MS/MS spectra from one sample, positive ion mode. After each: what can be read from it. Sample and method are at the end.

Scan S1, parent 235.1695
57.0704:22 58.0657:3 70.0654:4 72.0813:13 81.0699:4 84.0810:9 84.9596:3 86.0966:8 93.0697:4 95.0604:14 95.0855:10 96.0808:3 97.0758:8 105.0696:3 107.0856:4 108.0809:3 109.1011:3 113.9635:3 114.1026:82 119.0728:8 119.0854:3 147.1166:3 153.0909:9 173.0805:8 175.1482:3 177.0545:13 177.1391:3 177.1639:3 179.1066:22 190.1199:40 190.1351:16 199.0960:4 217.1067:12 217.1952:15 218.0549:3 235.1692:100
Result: Precursor loses C4H8 to 179.1066. Fragments with one fitting formula: 107.0856 C8H11+, 95.0855 C7H11+, 86.0966 C5H12N+, 84.0810 C5H10N+, 81.0699 C6H9+, 72.0813 C4H10N+, 57.0704 C4H9+. tR 1.1 min.

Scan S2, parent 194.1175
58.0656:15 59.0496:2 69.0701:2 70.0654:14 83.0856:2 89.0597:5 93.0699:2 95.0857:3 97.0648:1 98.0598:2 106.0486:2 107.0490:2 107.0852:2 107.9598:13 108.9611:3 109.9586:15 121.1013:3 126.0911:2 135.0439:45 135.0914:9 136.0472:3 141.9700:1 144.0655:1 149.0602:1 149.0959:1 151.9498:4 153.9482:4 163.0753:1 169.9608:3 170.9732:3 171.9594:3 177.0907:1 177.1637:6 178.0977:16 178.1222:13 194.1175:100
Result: Likely formula C11H15NO2 ([M+H]+, ion C11H16NO2+). tR 1.1 min.
Peak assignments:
- 58.0656 C3H8N+
- 59.0496 C3H7O+
- 70.0654 C4H8N+
- 93.0699 C7H9+
- 95.0857 C7H11+ (loss of C4H5NO2)
- 107.0490 C7H7O+ (loss of C4H9NO)
- 107.0852 C8H11+ (loss of C3H5NO2)
- 135.0439 C8H7O2+ (loss of C3H9N)
- 194.1175 C11H16NO2+ precursor

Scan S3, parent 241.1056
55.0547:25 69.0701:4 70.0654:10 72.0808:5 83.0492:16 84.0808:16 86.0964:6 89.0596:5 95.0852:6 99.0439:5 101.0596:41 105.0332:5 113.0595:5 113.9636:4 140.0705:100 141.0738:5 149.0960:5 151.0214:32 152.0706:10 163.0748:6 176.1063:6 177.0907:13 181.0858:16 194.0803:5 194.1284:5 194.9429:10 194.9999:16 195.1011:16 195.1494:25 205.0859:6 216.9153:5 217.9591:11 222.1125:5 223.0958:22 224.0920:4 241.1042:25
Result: Precursor loses H2O to 223.0958, CH2O2 to 195.1011, C2H4O2 to 181.0858, CH2O2 + H2O to 177.0907. Fragments with one fitting formula: 95.0852 C7H11+, 86.0964 C5H12N+, 84.0808 C5H10N+, 70.0654 C4H8N+, 55.0547 C4H7+. tR 1.1 min.

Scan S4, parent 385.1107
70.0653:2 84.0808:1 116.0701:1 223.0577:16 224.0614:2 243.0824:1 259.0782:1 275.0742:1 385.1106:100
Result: Precursor loses C6H10O5 to 223.0577. Fragments with one fitting formula: 84.0808 C5H10N+, 70.0653 C4H8N+. Tentative formulas, best first: C22H17N4OS+ (score 0.10, explains 100%). tR 1.1 min.

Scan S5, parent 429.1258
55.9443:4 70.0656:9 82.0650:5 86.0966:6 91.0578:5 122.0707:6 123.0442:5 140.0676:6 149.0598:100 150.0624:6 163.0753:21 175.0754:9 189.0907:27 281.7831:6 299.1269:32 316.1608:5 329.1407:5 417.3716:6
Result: Fragments with one fitting formula: 122.0707 C6H8N3+, 86.0966 C5H12N+, 82.0650 C5H8N+, 70.0656 C4H8N+. Tentative formulas, best first: C17H17N8O6+ (score 0.09, explains 77%). tR 1.2 min.

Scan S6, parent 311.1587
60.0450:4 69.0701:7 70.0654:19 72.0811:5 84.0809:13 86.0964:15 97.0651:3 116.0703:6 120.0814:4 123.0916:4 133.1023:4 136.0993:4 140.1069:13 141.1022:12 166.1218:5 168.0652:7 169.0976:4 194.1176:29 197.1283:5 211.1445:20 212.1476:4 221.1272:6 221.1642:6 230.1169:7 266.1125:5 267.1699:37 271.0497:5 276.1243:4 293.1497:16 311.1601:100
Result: Ion formula probably C15H23N2O5+. This scan alone may not settle the call. tR 1.2 min.
Peak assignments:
- 60.0450 C2H6NO+
- 69.0701 C5H9+
- 70.0654 C4H8N+
- 72.0811 C4H10N+
- 84.0809 C5H10N+
- 86.0964 C5H12N+
- 97.0651 C6H9O+
- 116.0703 C5H10NO2+
- 120.0814 C8H10N+
- 123.0916 C7H11N2+
- 136.0993 C8H12N2+•
- 140.1069 C8H14NO+
- 141.1022 C7H13N2O+
- 166.1218 C10H16NO+
- 168.0652 C8H10NO3+
- 169.0976 C8H13N2O2+
- 194.1176 C11H16NO2+
- 197.1283 C10H17N2O2+
- 211.1445 C11H19N2O2+
- 221.1272 C12H17N2O2+ (loss of C3H6O3)
- 221.1642 C13H21N2O+ (loss of C2H2O4)
- 230.1169 C14H16NO2+ (loss of CH7NO3)
- 267.1699 C14H23N2O3+ (loss of CO2)
- 276.1243 C15H18NO4+ (loss of H2O + NH3)
- 293.1497 C15H21N2O4+ (loss of H2O)
- 311.1601 C15H23N2O5+ precursor

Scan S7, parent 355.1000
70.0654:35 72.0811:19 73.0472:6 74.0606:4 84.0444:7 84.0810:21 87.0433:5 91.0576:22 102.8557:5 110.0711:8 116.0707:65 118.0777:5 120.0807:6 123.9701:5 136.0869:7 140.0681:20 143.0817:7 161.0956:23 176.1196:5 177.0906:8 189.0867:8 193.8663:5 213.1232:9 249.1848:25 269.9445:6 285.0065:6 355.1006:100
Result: Fragments with one fitting formula: 120.0807 C8H10N+, 116.0707 C5H10NO2+, 87.0433 C4H7O2+, 84.0810 C5H10N+, 84.0444 C4H6NO+, 74.0606 C3H8NO+, 72.0811 C4H10N+, 70.0654 C4H8N+. tR 1.2 min.

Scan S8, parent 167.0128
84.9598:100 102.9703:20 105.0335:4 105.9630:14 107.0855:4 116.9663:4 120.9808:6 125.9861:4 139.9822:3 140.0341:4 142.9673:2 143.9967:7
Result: Likely inorganic or metal-containing ion. tR 1.2 min.

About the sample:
Species: Rattus norvegicus
Instrument: Q Exactive
This injection: material: feces
Project: ONR RatStudy
Accession: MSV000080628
